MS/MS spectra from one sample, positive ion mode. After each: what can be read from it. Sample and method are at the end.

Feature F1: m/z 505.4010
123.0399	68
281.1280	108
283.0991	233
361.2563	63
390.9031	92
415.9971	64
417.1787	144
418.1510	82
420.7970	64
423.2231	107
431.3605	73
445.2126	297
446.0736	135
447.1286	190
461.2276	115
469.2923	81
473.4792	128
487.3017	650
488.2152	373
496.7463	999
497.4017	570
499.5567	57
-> Ion formula probably C30H53N2O4+. A better scan would help confirm this. Some main peaks are unassigned, so the spectrum may be mixed. It comes off at 16.4 min.

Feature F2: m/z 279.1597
149.0238	999	C8H5O3+
-> C16H23O4+; most likely C16H22O4 as [M+H]+. No structure assigned. Class: Benzene and substituted derivatives. (p = 0.77). It comes off at 16.3 min.
Candidates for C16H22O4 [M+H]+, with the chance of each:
Dibutyl phthalate, CCCCOC(=O)c1ccccc1C(=O)OCCCC 27%
Diisobutyl phthalate, CC(C)COC(=O)c1ccccc1C(=O)OCC(C)C 7%
Octyl hydrogen phthalate, CCCCCCCCOC(=O)c1ccccc1C(=O)O 6%
something else 60%

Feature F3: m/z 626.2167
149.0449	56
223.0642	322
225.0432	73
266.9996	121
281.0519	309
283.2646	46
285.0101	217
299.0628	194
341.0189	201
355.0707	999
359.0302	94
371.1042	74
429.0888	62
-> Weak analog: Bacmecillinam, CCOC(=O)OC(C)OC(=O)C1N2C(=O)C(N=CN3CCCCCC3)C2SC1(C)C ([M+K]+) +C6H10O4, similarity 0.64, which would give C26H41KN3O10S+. Fragments with one fitting formula: 149.0449 C5H9O5+. It comes off at 16.1 min.

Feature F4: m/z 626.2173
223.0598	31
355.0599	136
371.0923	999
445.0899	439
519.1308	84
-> Likely siloxane background ion. A better scan would help confirm this. (p = 0.93). It comes off at 16.2 min.

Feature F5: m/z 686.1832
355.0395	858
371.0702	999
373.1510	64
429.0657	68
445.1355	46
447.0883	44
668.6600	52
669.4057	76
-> Likely siloxane background ion. A better scan would help confirm this. (p = 0.93). It comes off at 16.1 min.

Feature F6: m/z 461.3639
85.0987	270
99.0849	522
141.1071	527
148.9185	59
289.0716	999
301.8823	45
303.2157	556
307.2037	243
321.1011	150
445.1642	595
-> Ion formula probably C29H49O4+. A better scan would help confirm this. Some main peaks are unassigned, so the spectrum may be mixed. It comes off at 16.3 min.

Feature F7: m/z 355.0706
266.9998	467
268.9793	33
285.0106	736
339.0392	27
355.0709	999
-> Likely siloxane background ion. (p = 0.95). It comes off at 16.5 min.

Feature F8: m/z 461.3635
149.0239	999	C8H5O3+
-> Ion formula probably C29H49O4+. Class: Benzene and substituted derivatives. (p = 0.86). It comes off at 16.5 min.

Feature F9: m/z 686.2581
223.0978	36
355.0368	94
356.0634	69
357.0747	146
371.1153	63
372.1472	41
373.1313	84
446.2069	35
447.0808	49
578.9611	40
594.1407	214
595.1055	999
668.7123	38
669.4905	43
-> Likely siloxane background ion. A better scan would help confirm this. (p = 0.93). It comes off at 16.6 min.

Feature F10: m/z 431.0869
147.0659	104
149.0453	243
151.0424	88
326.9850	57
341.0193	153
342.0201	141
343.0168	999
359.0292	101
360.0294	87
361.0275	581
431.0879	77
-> Likely metal adduct ion. (p = 0.54). It comes off at 16.4 min.

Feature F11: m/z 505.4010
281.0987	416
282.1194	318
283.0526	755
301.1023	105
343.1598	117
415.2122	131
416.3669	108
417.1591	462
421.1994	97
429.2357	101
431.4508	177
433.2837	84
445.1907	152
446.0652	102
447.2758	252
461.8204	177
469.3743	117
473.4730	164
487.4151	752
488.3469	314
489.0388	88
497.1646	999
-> Ion formula probably C30H53N2O4+. A better scan would help confirm this. Some main peaks are unassigned, so the spectrum may be mixed. It comes off at 16.6 min.

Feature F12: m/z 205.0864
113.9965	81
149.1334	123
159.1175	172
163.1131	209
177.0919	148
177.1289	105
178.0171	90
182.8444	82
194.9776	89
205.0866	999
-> Ion formula probably C12H13O3+. A better scan would help confirm this. It comes off at 16.1 min.

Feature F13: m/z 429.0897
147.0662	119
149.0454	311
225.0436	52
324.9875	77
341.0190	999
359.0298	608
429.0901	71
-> Likely siloxane background ion. (p = 0.95). It comes off at 16.3 min.

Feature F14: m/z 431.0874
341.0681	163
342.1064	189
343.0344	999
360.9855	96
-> Candidate ion formulas, none certain: C15H19N4O9S+ 0.20. It comes off at 16.3 min.

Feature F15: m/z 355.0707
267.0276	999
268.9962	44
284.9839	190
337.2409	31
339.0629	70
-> Likely siloxane background ion. A better scan would help confirm this. (p = 0.93). It comes off at 16.2 min.

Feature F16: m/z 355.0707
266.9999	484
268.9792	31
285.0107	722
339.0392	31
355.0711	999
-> Likely siloxane background ion. (p = 0.95). It comes off at 16.2 min.

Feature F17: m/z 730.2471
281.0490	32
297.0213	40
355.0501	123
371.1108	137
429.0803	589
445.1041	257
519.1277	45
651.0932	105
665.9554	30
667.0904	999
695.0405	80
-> Likely siloxane background ion. A better scan would help confirm this. (p = 0.93). It comes off at 16.3 min.

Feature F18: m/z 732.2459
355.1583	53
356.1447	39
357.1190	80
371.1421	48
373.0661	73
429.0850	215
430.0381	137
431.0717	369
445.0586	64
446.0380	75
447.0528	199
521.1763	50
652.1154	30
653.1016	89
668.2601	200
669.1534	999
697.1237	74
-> Likely siloxane background ion. A better scan would help confirm this. (p = 0.93). It comes off at 16.3 min.

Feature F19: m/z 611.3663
443.1790	124	C28H28O3P+
499.2413	999	C32H36O3P+
555.3040	220	C36H44O3P+ loss of C4H8
-> Ion formula probably C40H52O3P+. Class: Benzene and substituted derivatives. (p = 0.66). It comes off at 16.4 min.
Candidates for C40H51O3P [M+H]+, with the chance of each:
CC(C)(C)c1ccc(OP(Oc2ccc(-c3ccccc3)cc2)Oc2ccc(C(C)(C)C)cc2C(C)(C)C)c(C(C)(C)C)c1 (in silico) 10%
something else 90%

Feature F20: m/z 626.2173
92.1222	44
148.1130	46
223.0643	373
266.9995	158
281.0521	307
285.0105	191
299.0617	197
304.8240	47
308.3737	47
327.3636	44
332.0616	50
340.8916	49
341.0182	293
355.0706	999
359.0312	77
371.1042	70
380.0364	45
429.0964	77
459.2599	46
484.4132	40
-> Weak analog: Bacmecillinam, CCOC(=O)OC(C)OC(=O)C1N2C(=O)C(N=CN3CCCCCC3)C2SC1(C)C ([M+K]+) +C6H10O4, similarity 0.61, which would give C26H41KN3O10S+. It comes off at 16.2 min.

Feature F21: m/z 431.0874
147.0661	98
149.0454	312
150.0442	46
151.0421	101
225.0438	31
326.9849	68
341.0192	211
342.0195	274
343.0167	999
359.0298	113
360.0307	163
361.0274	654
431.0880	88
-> Likely metal adduct ion. (p = 0.54). It comes off at 16.3 min.

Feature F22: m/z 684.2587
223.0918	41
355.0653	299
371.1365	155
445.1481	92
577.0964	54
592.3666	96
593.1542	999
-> Likely siloxane background ion. A better scan would help confirm this. (p = 0.93). It comes off at 16.6 min.

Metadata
Species: Homo sapiens
MS platform: LTQ Velos ETD
Material: cerebrospinal fluid
Method: lipidomics LC-MS/MS positive mode
Clinical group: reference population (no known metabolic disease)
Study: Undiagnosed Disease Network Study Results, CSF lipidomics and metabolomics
Tags: metabolomics, lipidomics, rare disease, undiagnosed diseases, cerebrospinal fluid
